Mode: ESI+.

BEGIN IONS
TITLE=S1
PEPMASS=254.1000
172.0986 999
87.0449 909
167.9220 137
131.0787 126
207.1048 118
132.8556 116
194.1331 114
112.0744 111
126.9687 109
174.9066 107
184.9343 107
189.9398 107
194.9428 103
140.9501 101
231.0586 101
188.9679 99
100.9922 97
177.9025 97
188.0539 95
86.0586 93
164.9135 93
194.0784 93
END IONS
The ion is C10H17NNaO5+. Another ion of the same compound would help confirm this. Much of the strong signal is not assigned to this ion. RT = 3.1 min

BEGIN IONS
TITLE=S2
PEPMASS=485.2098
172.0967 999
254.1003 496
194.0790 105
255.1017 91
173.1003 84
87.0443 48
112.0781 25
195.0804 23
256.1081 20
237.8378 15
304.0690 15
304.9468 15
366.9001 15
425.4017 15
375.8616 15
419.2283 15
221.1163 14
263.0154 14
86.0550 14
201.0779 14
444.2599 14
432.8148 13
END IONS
Ion formula probably C20H34N2NaO10+. Confidence 0.89. RT = 3.1 min.
Possible structures for C10H17NO5 [2M+Na]+ (probability): 2-[acetyl(2-acetyloxyethyl)amino]ethyl acetate, CC(=O)OCCN(CCOC(C)=O)C(C)=O, p=0.30; not listed, p=0.70
Peak assignments: 254.1003 = C10H17NNaO5+; 194.0790 = C8H13NNaO3+; 172.0967 = C8H14NO3+; 87.0443 = C4H7O2+

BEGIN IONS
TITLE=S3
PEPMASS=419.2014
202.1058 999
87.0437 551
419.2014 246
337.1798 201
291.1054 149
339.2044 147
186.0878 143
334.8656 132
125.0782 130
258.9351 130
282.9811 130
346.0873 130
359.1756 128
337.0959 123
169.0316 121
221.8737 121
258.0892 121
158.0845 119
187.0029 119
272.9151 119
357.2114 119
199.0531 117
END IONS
Fragments with one fitting formula: 87.0437 C4H7O2+. No confident formula. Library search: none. RT = 3.2 min

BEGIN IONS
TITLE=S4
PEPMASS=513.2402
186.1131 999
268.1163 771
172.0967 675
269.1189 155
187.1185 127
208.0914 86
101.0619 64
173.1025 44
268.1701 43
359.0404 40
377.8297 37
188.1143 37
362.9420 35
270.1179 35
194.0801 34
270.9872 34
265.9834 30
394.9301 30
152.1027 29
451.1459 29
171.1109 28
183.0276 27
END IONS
Ion formula probably C22H38N2NaO10+. Confidence 0.78. RT = 3.6 min.
Peak assignments: 268.1701 = C18H22NO+; 268.1163 = C11H19NNaO5+; 186.1131 = C9H16NO3+; 172.0967 = C8H14NO3+

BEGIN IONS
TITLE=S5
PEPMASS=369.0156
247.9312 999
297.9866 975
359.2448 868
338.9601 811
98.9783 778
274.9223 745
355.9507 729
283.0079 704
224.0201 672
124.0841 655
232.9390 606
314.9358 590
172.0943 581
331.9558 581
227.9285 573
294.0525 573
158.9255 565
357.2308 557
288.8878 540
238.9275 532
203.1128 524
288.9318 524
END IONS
Likely inorganic or metal-containing ion. Confidence 0.65. RT = 4.2 min

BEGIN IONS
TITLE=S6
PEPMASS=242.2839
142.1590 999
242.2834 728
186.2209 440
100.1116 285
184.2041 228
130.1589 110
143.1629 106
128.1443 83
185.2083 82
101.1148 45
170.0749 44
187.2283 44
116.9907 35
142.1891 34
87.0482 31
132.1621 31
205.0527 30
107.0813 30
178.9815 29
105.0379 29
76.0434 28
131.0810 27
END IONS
[M]+ of C16H36N; best candidate, uncertain: Tetrabutylammonium, CCCC[N+](CCCC)(CCCC)CCCC. A better scan would help confirm this. Confidence 0.54. RT = 5.0 min.
Possible structures (probability): Tetrabutylammonium, CCCC[N+](CCCC)(CCCC)CCCC as [M]+, p=0.54; dibutyl-ethyl-hexylazanium, CCCCCC[N+](CC)(CCCC)CCCC as [M]+, p=0.09; Hexadecylamine, CCCCCCCCCCCCCCCCN as [M+H]+, p=0.06; tributyl(2-methylpropyl)azanium, CCCC[N+](CCCC)(CCCC)CC(C)C as [M]+, p=0.06; dibutyl-bis(2-methylpropyl)azanium, CCCC[N+](CCCC)(CC(C)C)CC(C)C as [M]+, p=0.04; not listed, p=0.21
Peak assignments: 242.2834 = precursor; 186.2209 = C12H28N+ (C4H8 lost); 142.1590 = C9H20N+; 130.1589 = C8H20N+; 128.1443 = C8H18N+; 100.1116 = C6H14N+

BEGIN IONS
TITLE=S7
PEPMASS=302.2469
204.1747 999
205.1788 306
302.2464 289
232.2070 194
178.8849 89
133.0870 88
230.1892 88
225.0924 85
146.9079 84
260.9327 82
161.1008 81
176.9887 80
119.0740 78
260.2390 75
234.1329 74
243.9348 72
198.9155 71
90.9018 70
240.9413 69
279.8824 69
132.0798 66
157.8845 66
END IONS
Ion formula probably C20H32NO+. Confidence 0.84. RT = 5.2 min.
Peak assignments: 302.2464 = precursor; 232.2070 = C16H26N+ (C4H6O lost); 230.1892 = C16H24N+ (C4H8O lost); 204.1747 = C14H22N+ (C6H10O lost)

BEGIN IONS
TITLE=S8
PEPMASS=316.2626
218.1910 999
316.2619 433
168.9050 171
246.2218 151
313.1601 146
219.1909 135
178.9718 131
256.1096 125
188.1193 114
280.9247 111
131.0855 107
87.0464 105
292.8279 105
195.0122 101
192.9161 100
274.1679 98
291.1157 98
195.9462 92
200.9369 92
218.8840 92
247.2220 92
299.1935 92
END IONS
Ion formula probably C21H34NO+. Confidence 0.57. RT = 5.6 min.
Peak assignments: 316.2619 = precursor; 246.2218 = C17H28N+ (C4H6O lost); 218.1910 = C15H24N+ (C6H10O lost); 188.1193 = C13H16O+•; 131.0855 = C10H11+

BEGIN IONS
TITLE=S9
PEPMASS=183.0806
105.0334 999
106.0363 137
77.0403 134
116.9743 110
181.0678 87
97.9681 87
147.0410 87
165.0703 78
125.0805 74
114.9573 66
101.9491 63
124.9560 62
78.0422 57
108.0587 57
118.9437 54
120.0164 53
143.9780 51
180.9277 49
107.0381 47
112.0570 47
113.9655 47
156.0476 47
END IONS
[M+H]+ of C13H10O; best candidate, uncertain: Benzophenone, O=C(c1ccccc1)c1ccccc1. Likely class: Benzene and substituted derivatives. Confidence 0.56. RT = 5.9 min.
Possible structures for C13H10O [M+H]+ (probability): Benzophenone, O=C(c1ccccc1)c1ccccc1, p=0.56; Carlina oxide, C(#Cc1ccco1)Cc1ccccc1, p=0.03; not listed, p=0.41
Peak assignments: 165.0703 = C13H9+ (H2O lost); 105.0334 = C7H5O+ (C6H6 lost)

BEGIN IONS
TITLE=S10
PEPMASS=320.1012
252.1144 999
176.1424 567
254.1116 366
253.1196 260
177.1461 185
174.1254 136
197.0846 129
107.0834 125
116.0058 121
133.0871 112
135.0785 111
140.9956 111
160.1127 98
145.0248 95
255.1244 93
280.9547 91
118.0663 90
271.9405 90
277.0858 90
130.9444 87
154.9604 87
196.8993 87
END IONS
Ion formula probably C15H20ClNNaO3+. A better scan would help confirm this. RT = 5.9 min

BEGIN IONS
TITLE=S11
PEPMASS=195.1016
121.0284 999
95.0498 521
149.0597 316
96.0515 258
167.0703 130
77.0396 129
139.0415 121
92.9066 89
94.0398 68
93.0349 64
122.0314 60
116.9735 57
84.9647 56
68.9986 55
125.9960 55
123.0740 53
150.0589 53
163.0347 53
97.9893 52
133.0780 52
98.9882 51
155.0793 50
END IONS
Ion C11H15O3+, likely [M+H]+ of C11H14O3; structure open. Confidence 0.72. RT = 6.1 min.
Possible structures for C11H14O3 [M+H]+ (probability): Butyl paraben, CCCCOC(=O)c1ccc(O)cc1, p=0.26; Isobutyl 4-hydroxybenzoate, CC(C)COC(=O)c1ccc(O)cc1, p=0.05; Ethyl 4-ethoxybenzoate, CCOC(=O)c1ccc(OCC)cc1, p=0.03; not listed, p=0.66
Peak assignments: 167.0703 = C9H11O3+ (C2H4 lost); 149.0597 = C9H9O2+ (C2H6O lost); 121.0284 = C7H5O2+ (C4H10O lost); 95.0498 = C6H7O+; 77.0396 = C6H5+

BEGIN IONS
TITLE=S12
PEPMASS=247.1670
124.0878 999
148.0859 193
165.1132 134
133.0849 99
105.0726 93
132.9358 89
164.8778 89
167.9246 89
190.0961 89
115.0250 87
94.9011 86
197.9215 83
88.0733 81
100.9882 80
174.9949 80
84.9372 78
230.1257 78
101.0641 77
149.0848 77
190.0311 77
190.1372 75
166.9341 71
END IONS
Ion formula probably C12H19N6+. This spectrum alone may not be enough to confirm it. Confidence 0.58. RT = 6.6 min.
Peak assignments: 165.1132 = C8H13N4+ (C4H6N2 lost); 124.0878 = C6H10N3+

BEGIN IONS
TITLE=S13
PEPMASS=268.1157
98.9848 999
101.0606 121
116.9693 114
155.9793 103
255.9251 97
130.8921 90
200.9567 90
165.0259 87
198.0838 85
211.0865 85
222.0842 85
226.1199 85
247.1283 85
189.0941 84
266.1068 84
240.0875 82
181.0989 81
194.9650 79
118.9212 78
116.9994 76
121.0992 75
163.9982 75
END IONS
No confident formula. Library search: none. RT = 6.6 min

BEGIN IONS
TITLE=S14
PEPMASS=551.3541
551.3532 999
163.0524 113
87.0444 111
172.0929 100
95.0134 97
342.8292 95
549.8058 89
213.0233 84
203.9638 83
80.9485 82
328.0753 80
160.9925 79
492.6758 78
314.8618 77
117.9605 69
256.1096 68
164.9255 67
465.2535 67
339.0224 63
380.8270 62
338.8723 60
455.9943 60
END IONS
The ion is C29H52NaO8+. Another ion of the same compound would help confirm this. RT = 7.3 min

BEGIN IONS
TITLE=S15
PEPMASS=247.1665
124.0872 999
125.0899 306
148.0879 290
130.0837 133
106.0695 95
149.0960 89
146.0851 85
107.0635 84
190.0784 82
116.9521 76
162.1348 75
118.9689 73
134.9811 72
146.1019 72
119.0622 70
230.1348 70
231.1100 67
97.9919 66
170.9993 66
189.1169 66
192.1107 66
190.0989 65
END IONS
Ion formula probably C12H19N6+. A better scan would help confirm this. Confidence 0.83. RT = 8.2 min.
Peak assignments: 148.0879 = C8H10N3+ (C4H9N3 lost); 124.0872 = C6H10N3+

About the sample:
Organism or sample type: Rattus norvegicus
MS platform: maXis
Sample metadata: blank injection
Method: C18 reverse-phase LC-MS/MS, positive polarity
Material: feces
Title: MJ2.1 Metaboloties - C18-LC-MS/MS - Positive polarity
